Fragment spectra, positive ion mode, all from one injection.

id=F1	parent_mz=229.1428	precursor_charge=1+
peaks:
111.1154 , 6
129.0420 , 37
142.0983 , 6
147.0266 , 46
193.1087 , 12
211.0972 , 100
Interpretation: Tentative composition C12H21O4+. A better scan would help confirm this. Some main peaks are unassigned, so the spectrum may be mixed. Retention time: 374 s.

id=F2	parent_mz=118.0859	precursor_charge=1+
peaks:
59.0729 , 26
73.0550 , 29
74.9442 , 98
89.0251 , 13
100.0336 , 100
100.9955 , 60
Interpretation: Tentative composition C5H12NO2+. A better scan would help confirm this. Some main peaks are unassigned, so the spectrum may be mixed. Retention time: 376 s.

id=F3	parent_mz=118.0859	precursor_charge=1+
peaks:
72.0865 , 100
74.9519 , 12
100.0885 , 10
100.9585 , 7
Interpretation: Tentative composition C5H12NO2+. A better scan would help confirm this. Some main peaks are unassigned, so the spectrum may be mixed. Retention time: 378 s.

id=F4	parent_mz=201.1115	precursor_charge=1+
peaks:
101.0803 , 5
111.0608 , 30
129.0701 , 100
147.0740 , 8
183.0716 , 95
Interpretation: Tentative composition C10H17O4+. A better scan would help confirm this. Some main peaks are unassigned, so the spectrum may be mixed. Retention time: 382 s.

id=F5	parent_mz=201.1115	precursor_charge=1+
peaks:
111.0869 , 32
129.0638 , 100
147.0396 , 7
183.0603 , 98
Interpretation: Tentative composition C10H17O4+. A better scan would help confirm this. Some main peaks are unassigned, so the spectrum may be mixed. Retention time: 376 s.

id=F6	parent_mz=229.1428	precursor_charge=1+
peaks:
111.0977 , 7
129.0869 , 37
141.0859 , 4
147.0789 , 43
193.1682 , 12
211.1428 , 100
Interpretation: Ion C12H21O4+, likely [M+H]+ of C12H20O4; structure open. Some main peaks are unassigned, so the spectrum may be mixed. Retention time: 378 s.

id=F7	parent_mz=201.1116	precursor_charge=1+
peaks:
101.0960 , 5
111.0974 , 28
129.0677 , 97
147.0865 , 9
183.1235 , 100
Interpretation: Tentative composition C10H17O4+. A better scan would help confirm this. Some main peaks are unassigned, so the spectrum may be mixed. Retention time: 378 s.

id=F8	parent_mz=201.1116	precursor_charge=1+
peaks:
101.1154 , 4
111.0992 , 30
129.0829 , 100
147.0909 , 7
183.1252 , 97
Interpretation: Tentative composition C10H17O4+. A better scan would help confirm this. Some main peaks are unassigned, so the spectrum may be mixed. Retention time: 374 s.

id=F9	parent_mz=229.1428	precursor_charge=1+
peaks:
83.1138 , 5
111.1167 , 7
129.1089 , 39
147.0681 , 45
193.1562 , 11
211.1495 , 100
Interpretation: Composition C12H21O4+; not identified further. A better scan would help confirm this. Some main peaks are unassigned, so the spectrum may be mixed. Retention time: 380 s.

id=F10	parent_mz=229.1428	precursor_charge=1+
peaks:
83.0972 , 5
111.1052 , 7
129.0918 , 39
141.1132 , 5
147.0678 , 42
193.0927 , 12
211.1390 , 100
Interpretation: Composition C12H21O4+; not identified further. A better scan would help confirm this. Some main peaks are unassigned, so the spectrum may be mixed. Retention time: 377 s.

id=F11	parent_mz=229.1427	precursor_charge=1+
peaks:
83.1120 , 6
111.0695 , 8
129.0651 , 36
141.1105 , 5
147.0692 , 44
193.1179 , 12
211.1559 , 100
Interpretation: Tentative composition C12H21O4+. A better scan would help confirm this. Some main peaks are unassigned, so the spectrum may be mixed. Retention time: 375 s.

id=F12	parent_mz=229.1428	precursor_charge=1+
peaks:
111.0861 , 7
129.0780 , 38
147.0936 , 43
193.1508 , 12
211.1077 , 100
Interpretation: Composition C12H21O4+; not identified further. A better scan would help confirm this. Some main peaks are unassigned, so the spectrum may be mixed. Retention time: 379 s.

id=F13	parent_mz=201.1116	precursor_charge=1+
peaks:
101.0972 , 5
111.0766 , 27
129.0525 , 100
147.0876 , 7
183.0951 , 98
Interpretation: Tentative composition C10H17O4+. A better scan would help confirm this. Some main peaks are unassigned, so the spectrum may be mixed. Retention time: 377 s.

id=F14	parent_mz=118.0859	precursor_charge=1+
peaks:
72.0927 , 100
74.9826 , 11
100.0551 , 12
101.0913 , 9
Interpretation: Tentative composition C5H12NO2+. Retention time: 381 s.

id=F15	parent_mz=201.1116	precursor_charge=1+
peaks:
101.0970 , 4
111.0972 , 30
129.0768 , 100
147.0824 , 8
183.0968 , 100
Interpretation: Tentative composition C10H17O4+. A better scan would help confirm this. Some main peaks are unassigned, so the spectrum may be mixed. Retention time: 383 s.

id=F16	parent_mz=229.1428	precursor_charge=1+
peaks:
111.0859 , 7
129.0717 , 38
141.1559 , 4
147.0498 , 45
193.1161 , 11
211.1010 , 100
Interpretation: Composition C12H21O4+; not identified further. A better scan would help confirm this. Some main peaks are unassigned, so the spectrum may be mixed. Retention time: 383 s.

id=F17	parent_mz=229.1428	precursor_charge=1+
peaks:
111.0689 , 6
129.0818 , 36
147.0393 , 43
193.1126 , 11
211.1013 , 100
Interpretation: Tentative composition C12H21O4+. A better scan would help confirm this. Some main peaks are unassigned, so the spectrum may be mixed. Retention time: 381 s.

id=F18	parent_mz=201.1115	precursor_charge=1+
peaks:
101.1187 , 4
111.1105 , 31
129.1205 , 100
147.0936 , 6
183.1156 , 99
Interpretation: Tentative composition C10H17O4+. A better scan would help confirm this. Some main peaks are unassigned, so the spectrum may be mixed. Retention time: 384 s.

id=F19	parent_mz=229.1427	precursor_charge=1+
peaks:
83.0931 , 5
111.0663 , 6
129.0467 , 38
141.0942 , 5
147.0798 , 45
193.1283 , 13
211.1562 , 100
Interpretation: Tentative composition C12H21O4+. A better scan would help confirm this. Some main peaks are unassigned, so the spectrum may be mixed. Retention time: 384 s.

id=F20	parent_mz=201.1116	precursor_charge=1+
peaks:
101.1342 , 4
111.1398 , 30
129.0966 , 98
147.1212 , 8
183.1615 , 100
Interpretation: Tentative composition C10H17O4+. A better scan would help confirm this. Some main peaks are unassigned, so the spectrum may be mixed. Retention time: 381 s.

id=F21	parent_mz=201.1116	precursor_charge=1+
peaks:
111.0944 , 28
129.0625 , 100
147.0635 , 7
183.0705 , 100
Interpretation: Tentative composition C10H17O4+. A better scan would help confirm this. Some main peaks are unassigned, so the spectrum may be mixed. Retention time: 379 s.

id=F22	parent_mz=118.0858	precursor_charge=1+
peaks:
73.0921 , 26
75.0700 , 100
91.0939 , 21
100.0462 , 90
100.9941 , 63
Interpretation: Tentative composition C5H12NO2+. A better scan would help confirm this. Some main peaks are unassigned, so the spectrum may be mixed. Retention time: 384 s.

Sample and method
Species: Homo sapiens
Acquired on: LTQ Orbitrap Velos (Thermo Scientific)
Study design: Untargeted metabolomics of maternal plasma to study metabolic changes across the three trimesters of pregnancy. Runs are individual plasma samples and pooled QC injections acquired in two batches in positive mode.
Preparation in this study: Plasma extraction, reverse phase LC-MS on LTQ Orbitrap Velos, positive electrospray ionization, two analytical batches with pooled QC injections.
Material: maternal plasma
Title: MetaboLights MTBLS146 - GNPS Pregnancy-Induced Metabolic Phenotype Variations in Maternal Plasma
